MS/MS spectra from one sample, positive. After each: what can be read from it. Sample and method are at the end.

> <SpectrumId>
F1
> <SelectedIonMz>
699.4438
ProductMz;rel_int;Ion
699.444;1000;C39H64NaO9+ precursor
169.047;47;C6H10NaO4+
81.071;32;C6H9+
463.267;29;C24H40NaO7+
629.401;29;C35H58NaO8+ loss of C4H6O
259.167;21;C15H24NaO2+
67.055;15;C5H7+
95.086;15;C7H11+
277.178;15;C15H26NaO3+
93.071;13;C7H9+
END
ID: Best ion formula, uncertain: C39H64NaO9+. CE 27.5.

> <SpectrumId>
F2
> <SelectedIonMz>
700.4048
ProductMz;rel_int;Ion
163.039;1000;C9H7O3+
235.169;577;C15H23O2+
189.164;276;C14H21+
181.049;235;C9H9O4+
217.159;209;C15H21O+
205.159;208;C14H21O+
135.117;207;C10H15+
107.086;187;C8H11+
133.101;170;C10H13+
119.086;151;C9H11+
END
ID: C39H58NO10+; most likely C39H54O10 as [M+NH4]+. No structure assigned. CE 27.5.

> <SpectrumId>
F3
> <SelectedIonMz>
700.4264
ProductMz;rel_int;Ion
457.331;1000;C29H45O4+
145.101;688;C11H13+
187.148;632;C14H19+
119.086;591;C9H11+
199.148;573;C15H19+
173.133;560;C13H17+
105.070;541;C8H9+
159.117;521;C12H15+
185.133;513;C14H17+
205.159;482;C14H21O+
END
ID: [M+NH4]+ of C36H58O12; a weak lead is CC1(C)CCC2(C(=O)OC3OC(CO)C(O)C(O)C3O)CCC3(C)C(=CCC4C5(C)CC(O)C(O)C(CO)(CO)C5CCC43C)C2C1O or something close to it. CE 27.5.

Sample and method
Species named by the depositors: Callistemon rigidus
Instrument: Q Exactive
Project: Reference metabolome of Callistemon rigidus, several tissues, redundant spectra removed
